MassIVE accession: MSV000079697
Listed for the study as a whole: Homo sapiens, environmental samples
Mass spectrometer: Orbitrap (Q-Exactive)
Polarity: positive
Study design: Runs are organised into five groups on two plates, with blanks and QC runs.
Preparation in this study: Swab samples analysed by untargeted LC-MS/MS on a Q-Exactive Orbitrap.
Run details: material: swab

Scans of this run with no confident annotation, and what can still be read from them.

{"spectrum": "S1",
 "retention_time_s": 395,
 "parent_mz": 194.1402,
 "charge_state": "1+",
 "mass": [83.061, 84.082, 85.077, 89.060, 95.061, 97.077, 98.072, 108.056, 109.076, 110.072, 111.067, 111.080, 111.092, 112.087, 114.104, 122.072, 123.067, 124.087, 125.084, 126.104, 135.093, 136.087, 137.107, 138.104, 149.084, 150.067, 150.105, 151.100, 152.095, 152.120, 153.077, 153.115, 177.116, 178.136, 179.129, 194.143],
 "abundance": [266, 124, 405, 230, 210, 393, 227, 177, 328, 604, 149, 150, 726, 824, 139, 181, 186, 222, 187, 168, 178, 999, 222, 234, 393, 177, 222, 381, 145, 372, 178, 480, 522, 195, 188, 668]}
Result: Mass differences fit C3H6 to 152.095. By mass alone: 137.107 C8H13N2+, 136.087 C7H10N3+, 124.087 C6H10N3+, 112.087 C5H10N3+, 111.092 C6H11N2+, 110.072 C5H8N3+, 109.076 C6H9N2+, 95.061 C5H7N2+, 89.060 C4H9O2+, 85.077 C4H9N2+, 83.061 C4H7N2+. Often a marker: 110.072 (histidine immonium), 89.060 (polyethylene glycol unit); isomers are possible. Candidate ion formulas, none certain: C9H16N5+ 0.14.

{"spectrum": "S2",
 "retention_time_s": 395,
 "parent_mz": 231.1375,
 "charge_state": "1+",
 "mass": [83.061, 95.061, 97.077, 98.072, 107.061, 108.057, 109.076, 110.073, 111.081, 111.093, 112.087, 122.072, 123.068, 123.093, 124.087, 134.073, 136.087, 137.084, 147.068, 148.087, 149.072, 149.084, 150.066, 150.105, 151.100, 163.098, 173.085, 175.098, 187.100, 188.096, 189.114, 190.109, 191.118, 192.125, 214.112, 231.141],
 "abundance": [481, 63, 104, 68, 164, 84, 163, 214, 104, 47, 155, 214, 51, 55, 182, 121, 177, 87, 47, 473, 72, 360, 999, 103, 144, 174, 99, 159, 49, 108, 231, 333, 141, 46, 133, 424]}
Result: Mass differences fit NH3 to 214.112. By mass alone: 124.087 C6H10N3+, 122.072 C6H8N3+, 112.087 C5H10N3+, 111.081 C7H11O+, 109.076 C6H9N2+, 95.061 C5H7N2+, 83.061 C4H7N2+.

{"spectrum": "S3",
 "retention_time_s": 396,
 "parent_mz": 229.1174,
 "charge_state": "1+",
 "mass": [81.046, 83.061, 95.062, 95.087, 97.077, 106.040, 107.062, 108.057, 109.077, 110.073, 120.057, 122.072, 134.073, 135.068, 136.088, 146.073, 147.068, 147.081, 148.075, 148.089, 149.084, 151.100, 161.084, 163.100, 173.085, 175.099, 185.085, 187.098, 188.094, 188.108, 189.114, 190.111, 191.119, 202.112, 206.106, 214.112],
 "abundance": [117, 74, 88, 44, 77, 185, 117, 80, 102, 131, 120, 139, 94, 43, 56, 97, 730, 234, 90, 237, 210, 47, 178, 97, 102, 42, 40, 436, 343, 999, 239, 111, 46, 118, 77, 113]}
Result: By mass alone: 122.072 C6H8N3+, 106.040 C5H4N3+.

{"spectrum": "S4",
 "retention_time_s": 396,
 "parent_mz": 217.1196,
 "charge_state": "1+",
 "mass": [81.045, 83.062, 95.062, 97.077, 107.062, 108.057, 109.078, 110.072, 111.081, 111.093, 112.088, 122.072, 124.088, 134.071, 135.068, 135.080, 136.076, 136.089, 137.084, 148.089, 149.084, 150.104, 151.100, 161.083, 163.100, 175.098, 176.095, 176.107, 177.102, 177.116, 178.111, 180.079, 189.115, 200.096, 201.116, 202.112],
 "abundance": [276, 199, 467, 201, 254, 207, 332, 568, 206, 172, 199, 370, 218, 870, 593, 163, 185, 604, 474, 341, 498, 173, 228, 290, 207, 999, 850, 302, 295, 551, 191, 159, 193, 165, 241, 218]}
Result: By mass alone: 134.071 C7H8N3+, 122.072 C6H8N3+, 111.081 C7H11O+, 110.072 C5H8N3+, 81.045 C4H5N2+. Often a marker: 110.072 (histidine immonium); isomers are possible.

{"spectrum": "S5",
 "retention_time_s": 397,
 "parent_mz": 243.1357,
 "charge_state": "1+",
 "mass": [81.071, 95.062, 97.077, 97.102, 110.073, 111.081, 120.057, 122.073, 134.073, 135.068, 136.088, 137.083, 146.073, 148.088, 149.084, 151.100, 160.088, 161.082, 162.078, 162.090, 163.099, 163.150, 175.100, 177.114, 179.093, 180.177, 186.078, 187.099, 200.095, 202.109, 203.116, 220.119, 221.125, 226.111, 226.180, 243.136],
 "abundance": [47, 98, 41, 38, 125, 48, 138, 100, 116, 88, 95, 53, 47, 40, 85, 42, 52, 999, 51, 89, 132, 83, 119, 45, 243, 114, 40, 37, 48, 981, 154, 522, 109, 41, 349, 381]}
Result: Composition C12H15N6+; not identified further. This ion alone may not settle the call.

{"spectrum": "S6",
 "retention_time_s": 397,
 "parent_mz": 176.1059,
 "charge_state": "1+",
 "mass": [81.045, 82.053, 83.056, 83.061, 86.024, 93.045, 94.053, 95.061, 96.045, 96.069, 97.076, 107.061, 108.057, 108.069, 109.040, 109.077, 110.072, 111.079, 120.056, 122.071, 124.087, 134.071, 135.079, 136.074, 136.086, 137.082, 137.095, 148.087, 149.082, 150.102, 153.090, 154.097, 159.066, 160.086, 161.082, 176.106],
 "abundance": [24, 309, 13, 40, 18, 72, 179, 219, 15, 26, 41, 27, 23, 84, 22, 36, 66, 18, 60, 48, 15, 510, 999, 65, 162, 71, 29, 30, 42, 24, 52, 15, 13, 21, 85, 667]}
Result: By mass alone: 134.071 C7H8N3+, 120.056 C6H6N3+, 110.072 C5H8N3+.

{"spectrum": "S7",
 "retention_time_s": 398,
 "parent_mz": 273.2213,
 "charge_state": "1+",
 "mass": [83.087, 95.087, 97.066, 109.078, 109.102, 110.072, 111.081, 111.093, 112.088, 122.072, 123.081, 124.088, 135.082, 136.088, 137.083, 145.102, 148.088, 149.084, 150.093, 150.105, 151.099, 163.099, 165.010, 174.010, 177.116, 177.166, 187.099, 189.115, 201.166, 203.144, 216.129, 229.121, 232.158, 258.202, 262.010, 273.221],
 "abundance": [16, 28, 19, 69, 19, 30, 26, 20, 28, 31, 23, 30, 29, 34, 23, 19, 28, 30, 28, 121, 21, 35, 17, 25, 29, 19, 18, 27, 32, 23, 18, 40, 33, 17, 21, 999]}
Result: Tentative composition C19H29O+. A better scan would help confirm this.

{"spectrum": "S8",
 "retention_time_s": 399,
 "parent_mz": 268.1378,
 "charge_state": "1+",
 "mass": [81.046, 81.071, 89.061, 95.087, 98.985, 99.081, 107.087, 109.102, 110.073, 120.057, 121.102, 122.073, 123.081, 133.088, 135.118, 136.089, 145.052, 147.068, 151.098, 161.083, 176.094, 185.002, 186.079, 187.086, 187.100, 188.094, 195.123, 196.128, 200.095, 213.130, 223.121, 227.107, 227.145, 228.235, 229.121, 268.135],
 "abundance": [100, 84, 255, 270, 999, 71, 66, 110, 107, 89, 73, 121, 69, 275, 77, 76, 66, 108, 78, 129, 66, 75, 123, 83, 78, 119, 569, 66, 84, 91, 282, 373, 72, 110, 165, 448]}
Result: Tentative composition C10H22NO7+. This spectrum alone may not be enough to confirm it. Much of the strong signal is not assigned to this ion.

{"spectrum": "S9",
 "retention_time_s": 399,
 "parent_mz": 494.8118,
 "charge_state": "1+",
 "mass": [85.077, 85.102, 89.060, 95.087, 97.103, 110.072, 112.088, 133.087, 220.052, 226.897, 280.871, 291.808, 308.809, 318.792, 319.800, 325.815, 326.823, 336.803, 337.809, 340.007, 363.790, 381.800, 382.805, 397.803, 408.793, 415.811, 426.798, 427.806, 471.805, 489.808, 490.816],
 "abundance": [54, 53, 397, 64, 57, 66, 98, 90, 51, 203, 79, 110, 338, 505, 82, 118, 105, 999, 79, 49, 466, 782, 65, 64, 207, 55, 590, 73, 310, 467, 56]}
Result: Likely inorganic or metal-containing ion. Confidence 0.80.

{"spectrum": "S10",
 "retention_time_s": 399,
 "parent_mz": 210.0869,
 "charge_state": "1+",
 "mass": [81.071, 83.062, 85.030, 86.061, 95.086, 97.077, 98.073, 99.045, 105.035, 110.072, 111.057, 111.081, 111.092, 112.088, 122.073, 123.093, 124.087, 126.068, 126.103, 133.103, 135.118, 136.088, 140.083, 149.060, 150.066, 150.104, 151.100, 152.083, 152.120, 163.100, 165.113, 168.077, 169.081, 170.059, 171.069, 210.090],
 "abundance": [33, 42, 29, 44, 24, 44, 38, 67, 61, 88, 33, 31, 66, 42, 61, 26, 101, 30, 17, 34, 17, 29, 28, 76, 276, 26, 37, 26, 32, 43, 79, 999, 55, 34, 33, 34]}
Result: Tentative composition C9H12N3O3+. Confidence 0.85.
Peaks: 210.090 C9H12N3O3+ (precursor); 168.077 C7H10N3O2+ loss of C2H2O; 150.066 C7H8N3O+ loss of C2H4O2; 124.087 C6H10N3+ loss of C3H2O3; 111.092 C6H11N2+ loss of C3HNO3; 110.072 C5H8N3+; 99.045 C5H7O2+

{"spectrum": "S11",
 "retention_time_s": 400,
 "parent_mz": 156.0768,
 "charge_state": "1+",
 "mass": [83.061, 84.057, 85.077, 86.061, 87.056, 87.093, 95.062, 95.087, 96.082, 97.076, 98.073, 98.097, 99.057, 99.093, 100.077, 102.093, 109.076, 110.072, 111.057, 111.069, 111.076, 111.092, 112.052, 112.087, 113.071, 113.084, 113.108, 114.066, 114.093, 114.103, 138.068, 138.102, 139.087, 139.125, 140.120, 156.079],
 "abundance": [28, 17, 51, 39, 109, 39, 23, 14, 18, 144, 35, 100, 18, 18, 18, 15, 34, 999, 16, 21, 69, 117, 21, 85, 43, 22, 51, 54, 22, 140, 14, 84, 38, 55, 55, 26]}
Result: [M+H]+ of C6H9N3O2; best candidate, uncertain: histidine, NC(Cc1c[nH]cn1)C(=O)O. Confidence 0.54.
Ranked candidates for C6H9N3O2 [M+H]+: histidine, NC(Cc1c[nH]cn1)C(=O)O: 54%; not listed: 46%
Peaks: 114.066 C4H8N3O+ loss of C2H2O; 113.071 C5H9N2O+ loss of HNCO; 112.087 C5H10N3+ loss of CO2; 110.072 C5H8N3+ loss of CH2O2; 97.076 C5H9N2+ loss of CHNO2; 87.056 C3H7N2O+ loss of C3H3NO; 85.077 C4H9N2+ loss of C2HNO2

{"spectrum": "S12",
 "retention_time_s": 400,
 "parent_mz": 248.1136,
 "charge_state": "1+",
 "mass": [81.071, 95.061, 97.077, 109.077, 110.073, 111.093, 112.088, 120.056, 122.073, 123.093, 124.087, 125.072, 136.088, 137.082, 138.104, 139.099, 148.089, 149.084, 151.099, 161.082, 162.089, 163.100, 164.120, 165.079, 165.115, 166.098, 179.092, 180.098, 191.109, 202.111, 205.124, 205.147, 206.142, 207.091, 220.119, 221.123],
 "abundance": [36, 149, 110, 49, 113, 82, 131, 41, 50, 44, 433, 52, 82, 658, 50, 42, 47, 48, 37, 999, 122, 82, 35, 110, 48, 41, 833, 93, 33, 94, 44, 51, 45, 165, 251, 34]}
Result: Tentative composition C11H14N5O2+. Confidence 0.61.
Peaks: 220.119 C10H14N5O+ loss of CO; 179.092 C8H11N4O+ loss of C3H3NO; 166.098 C8H12N3O+ loss of C3H2N2O; 165.079 C9H11NO2+•; 161.082 C8H9N4+ loss of C3H5NO2; 139.099 C6H11N4+; 138.104 C7H12N3+; 137.082 C6H9N4+; 124.087 C6H10N3+; 120.056 C6H6N3+; 95.061 C5H7N2+

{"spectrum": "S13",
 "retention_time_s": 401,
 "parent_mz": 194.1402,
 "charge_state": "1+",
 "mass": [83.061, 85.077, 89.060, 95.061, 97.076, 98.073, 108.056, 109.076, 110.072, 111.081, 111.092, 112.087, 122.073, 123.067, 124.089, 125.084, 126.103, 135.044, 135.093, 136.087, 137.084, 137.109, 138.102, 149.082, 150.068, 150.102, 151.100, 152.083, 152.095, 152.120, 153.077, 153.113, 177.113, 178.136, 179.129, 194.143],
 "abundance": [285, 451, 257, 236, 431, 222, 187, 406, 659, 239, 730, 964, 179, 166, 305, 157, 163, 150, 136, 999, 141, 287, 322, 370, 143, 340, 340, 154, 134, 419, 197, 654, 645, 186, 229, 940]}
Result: Mass differences fit NH3 to 177.113, C2H7N to 149.082. Candidate ion formulas, none certain: C9H16N5+ 0.87. Top candidate: [M+H]+ of C9H15N5. Under C9H16N5+: peaks explained: 153.113 C7H13N4+, 150.102 C8H12N3+, 149.082 C7H9N4+, 138.102 C7H12N3+, 136.087 C7H10N3+, 126.103 C6H12N3+, 112.087 C5H10N3+, 111.092 C6H11N2+, 110.072 C5H8N3+, 109.076 C6H9N2+, 108.056 C5H6N3+, 97.076 C5H9N2+, 95.061 C5H7N2+, 85.077 C4H9N2+, 83.061 C4H7N2+.

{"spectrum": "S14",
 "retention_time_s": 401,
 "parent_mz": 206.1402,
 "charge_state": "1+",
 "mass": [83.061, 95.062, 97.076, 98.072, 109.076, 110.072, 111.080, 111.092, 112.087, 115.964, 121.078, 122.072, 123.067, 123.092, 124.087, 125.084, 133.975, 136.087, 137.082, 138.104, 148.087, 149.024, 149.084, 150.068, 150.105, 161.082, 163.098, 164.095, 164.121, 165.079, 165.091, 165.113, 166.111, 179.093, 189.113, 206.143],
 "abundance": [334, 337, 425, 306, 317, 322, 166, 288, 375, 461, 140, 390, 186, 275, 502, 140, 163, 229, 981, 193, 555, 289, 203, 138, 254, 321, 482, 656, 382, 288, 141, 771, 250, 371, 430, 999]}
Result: Mass differences fit NH3 to 189.113, C2H7N to 161.082. By mass alone: 161.082 C8H9N4+, 148.087 C8H10N3+, 137.082 C6H9N4+, 136.087 C7H10N3+, 124.087 C6H10N3+, 122.072 C6H8N3+, 112.087 C5H10N3+, 111.092 C6H11N2+, 109.076 C6H9N2+, 97.076 C5H9N2+, 83.061 C4H7N2+.

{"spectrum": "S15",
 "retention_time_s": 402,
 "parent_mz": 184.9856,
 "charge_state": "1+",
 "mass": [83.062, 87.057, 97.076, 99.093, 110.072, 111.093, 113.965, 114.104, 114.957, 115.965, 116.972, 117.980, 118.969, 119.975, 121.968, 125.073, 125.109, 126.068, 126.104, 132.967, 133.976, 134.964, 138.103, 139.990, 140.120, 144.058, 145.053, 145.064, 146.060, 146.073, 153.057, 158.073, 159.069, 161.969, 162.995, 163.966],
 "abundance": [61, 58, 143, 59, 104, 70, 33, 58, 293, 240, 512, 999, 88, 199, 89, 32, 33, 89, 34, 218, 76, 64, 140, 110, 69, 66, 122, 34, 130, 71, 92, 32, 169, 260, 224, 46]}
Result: Likely inorganic or metal-containing ion. Confidence 0.80.

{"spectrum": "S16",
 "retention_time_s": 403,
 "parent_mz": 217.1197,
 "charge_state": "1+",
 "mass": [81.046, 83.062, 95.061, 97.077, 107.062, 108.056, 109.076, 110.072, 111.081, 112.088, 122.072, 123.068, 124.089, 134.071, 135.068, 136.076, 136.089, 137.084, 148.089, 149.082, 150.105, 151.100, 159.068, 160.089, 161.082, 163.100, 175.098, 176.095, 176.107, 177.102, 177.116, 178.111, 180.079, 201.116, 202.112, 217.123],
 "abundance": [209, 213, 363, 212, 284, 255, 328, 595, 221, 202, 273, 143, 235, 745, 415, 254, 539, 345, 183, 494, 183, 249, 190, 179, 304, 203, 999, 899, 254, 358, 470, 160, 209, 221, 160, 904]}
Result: By mass alone: 134.071 C7H8N3+, 122.072 C6H8N3+, 111.081 C7H11O+, 110.072 C5H8N3+, 109.076 C6H9N2+, 95.061 C5H7N2+. Often a marker: 110.072 (histidine immonium); isomers are possible.
